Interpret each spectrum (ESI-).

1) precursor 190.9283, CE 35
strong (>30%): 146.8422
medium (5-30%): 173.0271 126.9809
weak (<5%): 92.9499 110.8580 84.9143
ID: Likely inorganic or metal-containing ion. (p = 0.65). It comes off at 496 s.

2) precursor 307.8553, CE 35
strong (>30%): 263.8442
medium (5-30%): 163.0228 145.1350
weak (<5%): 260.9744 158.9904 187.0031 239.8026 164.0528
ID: Best ion formula, uncertain: C7H4Br2NO3-. This scan alone may not settle the call. It comes off at 497 s.

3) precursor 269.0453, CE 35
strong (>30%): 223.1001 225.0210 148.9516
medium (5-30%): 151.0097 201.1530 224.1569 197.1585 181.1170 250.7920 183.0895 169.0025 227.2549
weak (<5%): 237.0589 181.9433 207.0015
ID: Best ion formula, uncertain: C15H9O5-. Some main peaks are unassigned, so the spectrum may be mixed. It comes off at 502 s.

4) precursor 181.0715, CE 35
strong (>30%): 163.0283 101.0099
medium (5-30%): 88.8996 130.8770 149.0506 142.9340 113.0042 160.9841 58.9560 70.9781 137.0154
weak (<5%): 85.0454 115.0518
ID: Best ion formula, uncertain: C6H13O6-. Some main peaks are unassigned, so the spectrum may be mixed. It comes off at 502 s.

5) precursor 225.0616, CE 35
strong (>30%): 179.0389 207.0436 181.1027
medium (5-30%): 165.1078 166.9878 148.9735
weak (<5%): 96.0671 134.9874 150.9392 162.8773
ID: Best ion formula, uncertain: C7H13O8-. This scan alone may not settle the call. Some main peaks are unassigned, so the spectrum may be mixed. It comes off at 503 s.

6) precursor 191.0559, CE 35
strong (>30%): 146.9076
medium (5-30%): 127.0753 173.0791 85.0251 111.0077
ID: Best ion formula, uncertain: C7H11O6-. This scan alone may not settle the call. Some main peaks are unassigned, so the spectrum may be mixed. The spectrum may be mixed. It comes off at 506 s.

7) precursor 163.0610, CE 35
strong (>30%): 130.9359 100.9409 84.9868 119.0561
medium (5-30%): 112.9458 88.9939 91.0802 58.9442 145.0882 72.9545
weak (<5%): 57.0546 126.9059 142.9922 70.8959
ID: Best ion formula, uncertain: C6H11O5-. Some main peaks are unassigned, so the spectrum may be mixed. The spectrum may be mixed. It comes off at 509 s.

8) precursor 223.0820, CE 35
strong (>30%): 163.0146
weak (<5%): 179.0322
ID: Best ion formula, uncertain: C8H15O7-. This scan alone may not settle the call. Some main peaks are unassigned, so the spectrum may be mixed. The spectrum may be mixed. It comes off at 512 s.

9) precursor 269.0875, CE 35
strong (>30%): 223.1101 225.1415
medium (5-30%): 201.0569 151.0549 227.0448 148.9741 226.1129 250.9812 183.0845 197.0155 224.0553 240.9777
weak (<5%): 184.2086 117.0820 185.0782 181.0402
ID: Best ion formula, uncertain: C9H17O9-. Another ion of the same compound would help confirm this. Some main peaks are unassigned, so the spectrum may be mixed. The spectrum may be mixed. It comes off at 517 s.

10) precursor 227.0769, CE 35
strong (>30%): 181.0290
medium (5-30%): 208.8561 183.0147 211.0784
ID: Best ion formula, uncertain: C7H15O8-. Another ion of the same compound would help confirm this. Some main peaks are unassigned, so the spectrum may be mixed. It comes off at 527 s.

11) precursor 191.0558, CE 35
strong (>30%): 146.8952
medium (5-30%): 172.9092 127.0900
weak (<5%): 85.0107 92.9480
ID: Best ion formula, uncertain: C7H11O6-. Some main peaks are unassigned, so the spectrum may be mixed. The spectrum may be mixed. It comes off at 531 s.

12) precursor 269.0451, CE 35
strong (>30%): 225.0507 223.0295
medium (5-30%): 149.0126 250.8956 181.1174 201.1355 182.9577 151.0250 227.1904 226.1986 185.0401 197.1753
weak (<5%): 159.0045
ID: Best ion formula, uncertain: C15H9O5-. This scan alone may not settle the call. Some main peaks are unassigned, so the spectrum may be mixed. It comes off at 540 s.

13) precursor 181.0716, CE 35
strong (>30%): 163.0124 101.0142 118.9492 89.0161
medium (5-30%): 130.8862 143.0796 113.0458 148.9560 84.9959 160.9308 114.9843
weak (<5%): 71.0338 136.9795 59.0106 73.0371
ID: Best ion formula, uncertain: C6H13O6-. This scan alone may not settle the call. Some main peaks are unassigned, so the spectrum may be mixed. It comes off at 542 s.

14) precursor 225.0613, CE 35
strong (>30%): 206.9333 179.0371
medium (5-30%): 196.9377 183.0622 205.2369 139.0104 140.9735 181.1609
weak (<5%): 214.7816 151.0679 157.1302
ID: Best ion formula, uncertain: C7H13O8-. Some main peaks are unassigned, so the spectrum may be mixed. It comes off at 552 s.

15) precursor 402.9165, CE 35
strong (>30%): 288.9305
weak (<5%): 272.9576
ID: Likely inorganic or metal-containing ion. This scan alone may not settle the call. (p = 0.78). It comes off at 555 s.

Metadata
Listed for the study as a whole: Petroselinum crispum, blank sample
Mass spectrometer: LTQ-FT (Thermo Fisher Scientific)
Run details: cultivar: Paramount; organism: Petroselinum crispum; tissue: shoot
Data set: LC-MS analysis of parsley
